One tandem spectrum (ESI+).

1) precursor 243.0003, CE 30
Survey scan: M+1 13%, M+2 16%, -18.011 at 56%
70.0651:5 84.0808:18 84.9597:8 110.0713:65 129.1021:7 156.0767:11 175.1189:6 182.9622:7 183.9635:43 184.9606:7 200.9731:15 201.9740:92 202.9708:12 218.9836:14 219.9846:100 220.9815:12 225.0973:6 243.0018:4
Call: Reads as inorganic or metal-containing ion. Confidence 0.80. Retention time: 0.5 min.

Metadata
Species: Lacticaseibacillus casei
Acquired on: Thermo Orbitrap Exploris 120
Sample: dose: 1.5 mM; time: 2 hours; material: bacterial cells; medium: MRS; genotype: wild type; treatment: hydrogen peroxide oxidative stress; method: positive ion mode, reversed phase
Study: Study on the metabolic pathways of evolutionary Lacticaseibacillus casei and wild-type Lacticaseibacillus casei under oxidative stress
